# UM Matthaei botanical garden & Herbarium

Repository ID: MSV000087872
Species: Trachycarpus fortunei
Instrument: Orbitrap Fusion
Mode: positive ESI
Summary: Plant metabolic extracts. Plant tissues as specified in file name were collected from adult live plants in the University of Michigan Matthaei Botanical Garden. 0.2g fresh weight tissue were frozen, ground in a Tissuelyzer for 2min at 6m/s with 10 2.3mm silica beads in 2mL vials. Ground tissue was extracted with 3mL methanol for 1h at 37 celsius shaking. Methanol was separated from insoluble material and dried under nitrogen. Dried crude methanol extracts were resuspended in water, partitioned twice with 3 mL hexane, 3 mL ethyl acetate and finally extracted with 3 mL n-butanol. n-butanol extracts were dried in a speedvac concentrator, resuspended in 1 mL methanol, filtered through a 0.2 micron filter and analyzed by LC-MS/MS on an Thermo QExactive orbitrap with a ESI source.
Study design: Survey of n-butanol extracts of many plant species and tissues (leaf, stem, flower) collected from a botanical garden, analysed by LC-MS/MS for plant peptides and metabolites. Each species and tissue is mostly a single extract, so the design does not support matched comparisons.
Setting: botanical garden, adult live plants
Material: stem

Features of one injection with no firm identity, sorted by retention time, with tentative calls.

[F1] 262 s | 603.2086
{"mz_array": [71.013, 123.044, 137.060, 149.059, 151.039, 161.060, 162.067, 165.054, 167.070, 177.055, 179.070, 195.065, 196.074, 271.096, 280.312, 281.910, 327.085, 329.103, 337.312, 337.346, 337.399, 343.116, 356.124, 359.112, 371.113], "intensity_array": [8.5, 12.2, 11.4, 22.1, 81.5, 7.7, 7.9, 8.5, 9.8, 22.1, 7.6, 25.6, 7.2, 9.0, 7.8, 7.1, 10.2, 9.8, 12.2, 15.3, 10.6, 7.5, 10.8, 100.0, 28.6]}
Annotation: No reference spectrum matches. Formula candidates: C30H35O13+ 0.62. The first would be C30H34O13 as [M+H]+. If C30H35O13+: fragment formulas: 371.113 C20H19O7+, 359.112 C19H19O7+, 329.103 C18H17O6+, 327.085 C18H15O6+, 271.096 C16H15O4+, 195.065 C10H11O4+, 179.070 C10H11O3+, 177.055 C10H9O3+, 167.070 C9H11O3+, 165.054 C9H9O3+, 161.060 C10H9O2+, 151.039 C8H7O3+, 149.059 C9H9O2+, 137.060 C8H9O2+, 123.044 C7H7O2+, 71.013 C3H3O2+.

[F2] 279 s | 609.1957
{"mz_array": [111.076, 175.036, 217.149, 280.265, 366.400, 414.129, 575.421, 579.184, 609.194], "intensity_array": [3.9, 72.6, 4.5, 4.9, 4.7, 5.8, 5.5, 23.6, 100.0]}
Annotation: Ion formula probably C30H34NaO12+. Another ion of the same compound would help confirm this. (p = 0.75).
Peaks:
- 609.194 precursor
- 579.184 C29H32NaO11+ (CH2O lost)
- 175.036 C8H8NaO3+

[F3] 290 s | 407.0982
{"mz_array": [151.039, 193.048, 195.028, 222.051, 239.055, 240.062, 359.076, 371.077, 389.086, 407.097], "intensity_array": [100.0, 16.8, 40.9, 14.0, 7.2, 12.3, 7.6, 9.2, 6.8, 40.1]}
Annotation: Ion formula probably C19H19O10+. (p = 0.51).
Peaks:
- 407.097 precursor
- 389.086 C19H17O9+ (H2O lost)
- 371.077 C19H15O8+ (2 H2O lost)
- 359.076 C18H15O8+ (CH4O2 lost)
- 240.062 C11H12O6+•
- 239.055 C11H11O6+
- 195.028 C9H7O5+
- 151.039 C8H7O3+

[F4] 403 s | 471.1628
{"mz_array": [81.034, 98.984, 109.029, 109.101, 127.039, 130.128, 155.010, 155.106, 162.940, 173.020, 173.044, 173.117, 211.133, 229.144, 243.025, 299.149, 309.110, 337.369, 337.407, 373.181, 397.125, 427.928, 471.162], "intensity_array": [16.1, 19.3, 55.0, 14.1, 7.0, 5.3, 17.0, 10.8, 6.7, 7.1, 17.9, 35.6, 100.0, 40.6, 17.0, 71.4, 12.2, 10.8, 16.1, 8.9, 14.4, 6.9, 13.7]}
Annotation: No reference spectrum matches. Formula candidates: C18H32O12P+ 0.46; C23H28NaO9+ 0.14. Precursor loses C6H10O5 to 309.110. By mass alone: 127.039 C6H7O3+, 109.101 C8H13+, 109.029 C6H5O2+, 81.034 C5H5O+.

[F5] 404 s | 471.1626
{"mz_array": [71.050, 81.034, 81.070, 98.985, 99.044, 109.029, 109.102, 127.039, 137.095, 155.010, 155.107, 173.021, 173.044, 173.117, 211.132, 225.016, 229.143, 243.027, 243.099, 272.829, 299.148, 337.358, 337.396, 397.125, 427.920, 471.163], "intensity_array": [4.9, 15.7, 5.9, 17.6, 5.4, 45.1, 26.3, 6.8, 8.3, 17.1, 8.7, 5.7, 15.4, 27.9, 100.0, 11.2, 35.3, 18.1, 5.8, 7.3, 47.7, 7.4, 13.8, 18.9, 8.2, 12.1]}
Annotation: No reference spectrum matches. Formula candidates: C18H32O12P+ 0.47; C23H28NaO9+ 0.14. By mass alone: 155.107 C9H15O2+, 109.102 C8H13+, 109.029 C6H5O2+, 99.044 C5H7O2+, 81.070 C6H9+, 81.034 C5H5O+.

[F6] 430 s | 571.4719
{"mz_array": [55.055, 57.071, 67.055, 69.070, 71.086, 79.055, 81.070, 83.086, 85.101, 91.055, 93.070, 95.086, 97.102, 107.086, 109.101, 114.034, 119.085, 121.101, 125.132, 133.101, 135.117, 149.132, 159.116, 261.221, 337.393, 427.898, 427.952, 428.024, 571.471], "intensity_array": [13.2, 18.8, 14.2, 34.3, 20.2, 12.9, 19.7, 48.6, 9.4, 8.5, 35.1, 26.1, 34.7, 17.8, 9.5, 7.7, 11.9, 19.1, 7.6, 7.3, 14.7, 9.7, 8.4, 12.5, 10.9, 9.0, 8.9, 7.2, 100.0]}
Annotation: Ion formula probably C37H63O4+.
Peaks:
- 571.471 precursor
- 261.221 C18H29O+
- 159.116 C12H15+
- 149.132 C11H17+
- 135.117 C10H15+
- 133.101 C10H13+
- 125.132 C9H17+
- 121.101 C9H13+
- 119.085 C9H11+
- 109.101 C8H13+
- 107.086 C8H11+
- 97.102 C7H13+
- 95.086 C7H11+
- 93.070 C7H9+
- 91.055 C7H7+
- 85.101 C6H13+
- 83.086 C6H11+
- 81.070 C6H9+
- 79.055 C6H7+
- 71.086 C5H11+
- 69.070 C5H9+
- 67.055 C5H7+
- 57.071 C4H9+
- 55.055 C4H7+

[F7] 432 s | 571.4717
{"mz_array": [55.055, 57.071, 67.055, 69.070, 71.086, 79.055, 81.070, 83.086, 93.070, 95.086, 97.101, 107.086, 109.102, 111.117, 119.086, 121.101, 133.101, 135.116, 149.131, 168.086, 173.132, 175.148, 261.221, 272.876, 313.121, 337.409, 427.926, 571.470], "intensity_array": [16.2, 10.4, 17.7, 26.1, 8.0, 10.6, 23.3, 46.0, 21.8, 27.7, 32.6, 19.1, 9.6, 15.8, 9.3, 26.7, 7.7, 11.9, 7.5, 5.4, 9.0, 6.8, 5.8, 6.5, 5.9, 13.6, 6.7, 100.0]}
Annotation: Ion formula probably C37H63O4+.
Peaks:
- 571.470 precursor
- 261.221 C18H29O+
- 175.148 C13H19+
- 173.132 C13H17+
- 135.116 C10H15+
- 133.101 C10H13+
- 121.101 C9H13+
- 119.086 C9H11+
- 111.117 C8H15+
- 109.102 C8H13+
- 107.086 C8H11+
- 97.101 C7H13+
- 95.086 C7H11+
- 93.070 C7H9+
- 83.086 C6H11+
- 81.070 C6H9+
- 79.055 C6H7+
- 71.086 C5H11+
- 69.070 C5H9+
- 67.055 C5H7+
- 57.071 C4H9+
- 55.055 C4H7+

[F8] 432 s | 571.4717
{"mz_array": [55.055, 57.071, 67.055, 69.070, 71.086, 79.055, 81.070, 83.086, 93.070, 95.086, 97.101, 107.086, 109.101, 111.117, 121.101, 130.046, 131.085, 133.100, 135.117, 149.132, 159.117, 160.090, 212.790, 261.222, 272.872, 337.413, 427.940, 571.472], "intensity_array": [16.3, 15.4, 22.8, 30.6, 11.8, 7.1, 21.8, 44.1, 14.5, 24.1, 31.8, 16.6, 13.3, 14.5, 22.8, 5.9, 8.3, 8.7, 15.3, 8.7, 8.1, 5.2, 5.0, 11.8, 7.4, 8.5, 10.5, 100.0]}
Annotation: Ion formula probably C37H63O4+.
Peaks:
- 571.472 precursor
- 261.222 C18H29O+
- 159.117 C12H15+
- 149.132 C11H17+
- 135.117 C10H15+
- 133.100 C10H13+
- 131.085 C10H11+
- 121.101 C9H13+
- 111.117 C8H15+
- 109.101 C8H13+
- 107.086 C8H11+
- 97.101 C7H13+
- 95.086 C7H11+
- 93.070 C7H9+
- 83.086 C6H11+
- 81.070 C6H9+
- 79.055 C6H7+
- 71.086 C5H11+
- 69.070 C5H9+
- 67.055 C5H7+
- 57.071 C4H9+
- 55.055 C4H7+
